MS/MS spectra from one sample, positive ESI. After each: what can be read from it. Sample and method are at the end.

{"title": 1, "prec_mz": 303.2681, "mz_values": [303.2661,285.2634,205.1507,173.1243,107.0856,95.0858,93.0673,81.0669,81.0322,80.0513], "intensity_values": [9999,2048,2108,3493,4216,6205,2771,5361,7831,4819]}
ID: Best ion formula, uncertain: C21H35O+. Much of the strong signal is not assigned to this ion. tR 351 s.

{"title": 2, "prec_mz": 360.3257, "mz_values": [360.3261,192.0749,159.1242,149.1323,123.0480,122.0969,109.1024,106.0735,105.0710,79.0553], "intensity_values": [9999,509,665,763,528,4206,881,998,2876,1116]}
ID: Best ion formula, uncertain: C24H42NO+. A better scan would help confirm this. tR 446 s.

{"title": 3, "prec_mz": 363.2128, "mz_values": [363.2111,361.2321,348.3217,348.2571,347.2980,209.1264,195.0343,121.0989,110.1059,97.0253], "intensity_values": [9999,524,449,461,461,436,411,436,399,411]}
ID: Best ion formula, uncertain: C19H32NaO5+. Another ion of the same compound would help confirm this. tR 275 s.

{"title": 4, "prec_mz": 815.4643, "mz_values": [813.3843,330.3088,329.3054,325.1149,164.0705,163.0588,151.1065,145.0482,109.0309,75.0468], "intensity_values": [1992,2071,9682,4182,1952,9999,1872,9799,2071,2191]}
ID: Small ions: 151.1065 C5H15N2O3+. tR 291 s.

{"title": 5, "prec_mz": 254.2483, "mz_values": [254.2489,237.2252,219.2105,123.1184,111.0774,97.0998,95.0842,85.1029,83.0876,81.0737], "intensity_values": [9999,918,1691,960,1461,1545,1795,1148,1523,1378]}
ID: The ion is C16H32NO+. A better scan would help confirm this. tR 332 s.

{"title": 6, "prec_mz": 313.2732, "mz_values": [313.2756,296.2649,295.2622,259.2455,237.2173,161.1314,113.0585,109.1006,95.0832,83.0839], "intensity_values": [1523,3020,9999,2129,1900,1348,1468,1254,2129,2964], "label": ["C19H37O3+ (precursor)","","C19H35O2+ loss of H2O","","","C12H17+","C6H9O2+","C8H13+","",""]}
ID: Ion C19H37O3+, likely [M+H]+ of C19H36O3; structure open. tR 306 s.

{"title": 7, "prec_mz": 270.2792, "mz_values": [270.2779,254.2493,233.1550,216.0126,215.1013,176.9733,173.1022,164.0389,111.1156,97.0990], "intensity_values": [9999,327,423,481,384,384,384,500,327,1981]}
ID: Best ion formula, uncertain: C17H36NO+. May be an in-source fragment. tR 450 s.

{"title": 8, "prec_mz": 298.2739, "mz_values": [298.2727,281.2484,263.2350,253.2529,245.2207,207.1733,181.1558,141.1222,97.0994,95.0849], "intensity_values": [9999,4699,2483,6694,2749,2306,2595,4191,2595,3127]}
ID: The ion is C18H36NO2+. tR 303 s.

{"title": 9, "prec_mz": 348.2907, "mz_values": [348.2911,288.1385,138.0903,122.0701,121.0650,105.0783,103.0583,102.0406,93.0689,91.0517], "intensity_values": [4458,541,4804,627,9999,519,1147,584,1039,584], "label": ["C22H38NO2+ (precursor)","","C8H12NO+","","C8H9O+","","","","C7H9+",""]}
ID: Best ion formula, uncertain: C22H38NO2+. tR 347 s.

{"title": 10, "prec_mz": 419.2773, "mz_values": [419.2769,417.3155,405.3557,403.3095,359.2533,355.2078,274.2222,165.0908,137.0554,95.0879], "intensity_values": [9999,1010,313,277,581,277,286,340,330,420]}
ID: Not annotated. tR 388 s.

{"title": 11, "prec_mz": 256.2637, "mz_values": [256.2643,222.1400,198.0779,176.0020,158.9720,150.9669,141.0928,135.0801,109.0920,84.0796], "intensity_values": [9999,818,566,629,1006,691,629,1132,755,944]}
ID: Best ion formula, uncertain: C16H34NO+. tR 430 s.

{"title": 12, "prec_mz": 801.4457, "mz_values": [385.2925,325.1111,315.2928,284.2927,163.0596,145.0485,128.0425,127.0380,91.0389,85.0252], "intensity_values": [2431,4685,6142,688,9999,5707,712,3369,2895,925], "label": ["","","","","C6H11O5+","C6H9O4+","","C6H7O3+","C3H7O3+",""]}
ID: Best ion formula, uncertain: C41H69O13S+. tR 274 s.

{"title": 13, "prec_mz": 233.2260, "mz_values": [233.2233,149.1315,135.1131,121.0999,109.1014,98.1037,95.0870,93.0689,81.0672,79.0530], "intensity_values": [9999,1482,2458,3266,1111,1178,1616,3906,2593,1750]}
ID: Small ions: 109.1014 C8H13+. tR 282 s.

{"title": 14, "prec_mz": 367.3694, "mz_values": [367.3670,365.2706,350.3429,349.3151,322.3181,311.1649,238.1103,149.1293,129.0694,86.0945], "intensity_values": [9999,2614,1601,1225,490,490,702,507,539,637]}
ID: Best ion formula, uncertain: C23H47N2O+. A better scan would help confirm this. tR 302 s.

{"title": 15, "prec_mz": 403.2834, "mz_values": [284.2643,283.2626,251.1416,191.0997,177.0898,151.0745,135.1194,135.0775,119.0899,95.0834], "intensity_values": [2077,9999,612,839,852,1691,493,746,493,705], "label": ["","C18H35O2+","","","C11H13O2+","C9H11O2+","","","",""]}
ID: Ion C25H39O4+, likely [M+H]+ of C25H38O4; structure open. tR 309 s.

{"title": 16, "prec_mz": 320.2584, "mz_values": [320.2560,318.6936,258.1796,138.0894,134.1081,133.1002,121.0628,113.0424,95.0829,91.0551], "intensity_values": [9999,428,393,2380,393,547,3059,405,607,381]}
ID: The ion is C20H34NO2+. A better scan would help confirm this. tR 302 s.

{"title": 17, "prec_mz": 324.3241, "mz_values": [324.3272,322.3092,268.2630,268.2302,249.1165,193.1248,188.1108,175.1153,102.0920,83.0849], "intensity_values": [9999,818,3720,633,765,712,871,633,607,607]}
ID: Best ion formula, uncertain: C21H42NO+. A better scan would help confirm this. tR 440 s.

{"title": 18, "prec_mz": 341.2312, "mz_values": [295.1855,278.1816,277.1780,249.1845,232.1863,215.1863,156.9475,138.0631,137.0586,135.0824], "intensity_values": [1227,1902,9999,3037,1012,1012,1043,1350,4631,1104], "label": ["","","C17H25O3+ loss of C2H8O2","C16H25O2+ loss of C3H8O3","","","","","C8H9O2+",""]}
ID: Best ion formula, uncertain: C19H33O5+. tR 275 s.
Possible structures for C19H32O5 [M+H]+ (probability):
C=C1C(=O)OC(CCCCCCCCCC)C1C(O)C(=O)OCC 14%
CCC=C(C)C=CCCCC1(OC)CCC(C(C)C(=O)OC)OO1 8%
11-(4-hydroxy-3-methoxyphenyl)-7-methoxyundecane-1,9-diol, COc1cc(CCC(O)CC(CCCCCCO)OC)ccc1O 4%
not listed 74%

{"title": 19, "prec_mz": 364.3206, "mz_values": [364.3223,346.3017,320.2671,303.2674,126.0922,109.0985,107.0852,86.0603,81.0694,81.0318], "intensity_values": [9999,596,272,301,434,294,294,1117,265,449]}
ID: Best ion formula, uncertain: C23H42NO2+. tR 278 s.

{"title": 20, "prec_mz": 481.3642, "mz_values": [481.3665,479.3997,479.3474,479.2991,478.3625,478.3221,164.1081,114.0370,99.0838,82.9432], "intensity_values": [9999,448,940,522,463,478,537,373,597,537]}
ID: Unassigned. tR 421 s.

{"title": 21, "prec_mz": 429.3734, "mz_values": [427.3367,411.3640,232.9717,151.0708,150.0952,149.0955,115.0353,111.1183,83.0823,79.0540], "intensity_values": [1147,597,562,527,784,9999,890,445,515,562], "label": ["","C29H47O+ loss of H2O","","","","C10H13O+","","","","C6H7+"]}
ID: Best ion formula, uncertain: C29H49O2+. tR 315 s.

{"title": 22, "prec_mz": 383.3635, "mz_values": [383.3643,342.3592,341.3559,324.3285,313.1828,173.1042,146.1365,145.1334,128.1088,86.0965], "intensity_values": [9999,1323,972,1089,754,770,1105,6801,2680,4638], "label": ["","","","","","","","C7H17N2O+","","C5H12N+"]}
ID: Best ion formula, uncertain: C23H47N2O2+. tR 361 s.
Possible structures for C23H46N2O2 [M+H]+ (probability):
CCCCCCCCCCCCCCCC(=O)NCCCCCNC(C)=O (in silico) 8%
not listed 92%

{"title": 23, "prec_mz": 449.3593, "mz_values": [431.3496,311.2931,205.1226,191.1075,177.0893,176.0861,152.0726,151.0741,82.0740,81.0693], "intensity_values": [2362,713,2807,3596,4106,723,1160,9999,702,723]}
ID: Ranked ion formulas (unconfirmed): C26H50NaO4+ (65% of fragment height). Mass differences fit H2O to 431.3496. Small ions: 81.0693 C6H9+. tR 358 s.

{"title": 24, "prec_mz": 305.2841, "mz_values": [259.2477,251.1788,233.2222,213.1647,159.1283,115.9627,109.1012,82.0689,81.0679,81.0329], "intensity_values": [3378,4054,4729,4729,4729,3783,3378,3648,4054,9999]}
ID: Best ion formula, uncertain: C21H37O+. tR 385 s.

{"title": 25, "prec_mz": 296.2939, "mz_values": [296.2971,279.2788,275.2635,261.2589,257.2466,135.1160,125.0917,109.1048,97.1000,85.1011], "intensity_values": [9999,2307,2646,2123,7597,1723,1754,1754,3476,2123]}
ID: Small ions: 97.1000 C7H13+, 85.1011 C6H13+. tR 411 s.

{"title": 26, "prec_mz": 499.3016, "mz_values": [497.3246,496.3088,328.2921,327.2894,247.0561,173.0202,111.1172,98.9838,81.0693], "intensity_values": [920,304,1405,9999,751,324,388,1930,428], "label": ["","","","C20H39O3+","C6H16O8P+","","","H4O4P+","C6H9+"]}
ID: A weak lead: LPG 17:0, C23H47O9P, [M+H]+. tR 304 s.

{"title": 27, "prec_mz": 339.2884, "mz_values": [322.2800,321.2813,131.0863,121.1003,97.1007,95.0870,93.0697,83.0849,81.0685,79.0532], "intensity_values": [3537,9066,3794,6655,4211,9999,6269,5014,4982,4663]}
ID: The ion is C21H39O3+. tR 351 s.

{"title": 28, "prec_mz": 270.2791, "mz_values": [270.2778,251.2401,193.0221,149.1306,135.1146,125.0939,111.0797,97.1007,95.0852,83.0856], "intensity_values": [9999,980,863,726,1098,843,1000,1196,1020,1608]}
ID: The ion is C17H36NO+. tR 397 s.

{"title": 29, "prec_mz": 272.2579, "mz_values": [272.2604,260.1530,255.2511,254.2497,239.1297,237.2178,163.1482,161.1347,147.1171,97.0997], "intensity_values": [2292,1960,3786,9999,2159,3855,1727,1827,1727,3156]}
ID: The ion is C16H34NO2+. A better scan would help confirm this. tR 309 s.

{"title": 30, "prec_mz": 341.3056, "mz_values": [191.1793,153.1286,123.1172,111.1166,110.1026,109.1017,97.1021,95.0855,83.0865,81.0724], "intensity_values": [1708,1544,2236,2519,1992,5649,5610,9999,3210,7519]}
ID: The ion is C21H41O3+. tR 407 s.

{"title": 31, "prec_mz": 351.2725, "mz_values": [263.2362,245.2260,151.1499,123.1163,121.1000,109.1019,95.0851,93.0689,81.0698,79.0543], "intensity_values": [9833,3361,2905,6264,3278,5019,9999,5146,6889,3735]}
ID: Ranked ion formulas (unconfirmed): C18H39O6+ (72% of fragment height). Small ions: 123.1163 C9H15+, 109.1019 C8H13+, 95.0851 C7H11+, 81.0698 C6H9+, 79.0543 C6H7+. tR 416 s.

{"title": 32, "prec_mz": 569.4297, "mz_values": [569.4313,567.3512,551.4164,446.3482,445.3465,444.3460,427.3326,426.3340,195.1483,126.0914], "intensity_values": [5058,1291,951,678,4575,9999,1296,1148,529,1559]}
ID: Ranked ion formulas (unconfirmed): C35H57N2O4+ (77% of fragment height). Under C35H57N2O4+: fragment formulas: 551.4164 C35H55N2O3+, 444.3460 C28H46NO3+, 426.3340 C28H44NO2+, 195.1483 C11H19N2O+, 126.0914 C7H12NO+. tR 357 s.

{"title": 33, "prec_mz": 619.3973, "mz_values": [438.3464,437.3463,409.3463,261.1860,201.1614,189.1578,165.0529,159.1165,147.0436,145.1021], "intensity_values": [3310,5371,2568,2416,4240,1993,4323,1892,9999,2027], "label": ["C30H46O2+•","","C29H45O+","C17H25O2+","","","","C12H15+","C9H7O2+","C11H13+"]}
ID: [M+H]+ of C39H54O6; a weak lead is 3-O-cis-Coumaroylmaslinic acid, CC1(C)CCC2(C(=O)O)CCC3(C)C(=CCC4C5(C)CC(O)C(OC(=O)C=Cc6ccc(O)cc6)C(C)(C)C5CCC43C)C2C1 or something close to it. tR 350 s.
Possible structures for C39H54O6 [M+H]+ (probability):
3-O-cis-Coumaroylmaslinic acid, CC1(C)CCC2(C(=O)O)CCC3(C)C(=CCC4C5(C)CC(O)C(OC(=O)C=Cc6ccc(O)cc6)C(C)(C)C5CCC43C)C2C1 16%
CC1CCC2(C(=O)O)CCC3(C)C(=CCC4C5(C)CC(O)C(OC(=O)C=Cc6ccc(O)cc6)C(C)(C)C5CCC43C)C2C1C 9%
not listed 75%

{"title": 34, "prec_mz": 461.3358, "mz_values": [461.3367,443.3338,423.3242,201.1646,135.1144,123.0546,119.0860,95.0875,83.0837,81.0435], "intensity_values": [9999,914,370,319,457,2966,464,355,334,826], "label": ["C27H45N2O4+ (precursor)","","","C15H21+","","C6H7N2O+","C9H11+","","","C4H5N2+"]}
ID: Best ion formula, uncertain: C27H45N2O4+. tR 289 s.

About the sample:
Source: Homo sapiens
Instrument: maXis
Clinical group: healthy
Extract: methanol-water (1:1)
Method: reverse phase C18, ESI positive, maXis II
Material: feces
Study: twin study
Keywords: fecal, NAFLD, twins
MassIVE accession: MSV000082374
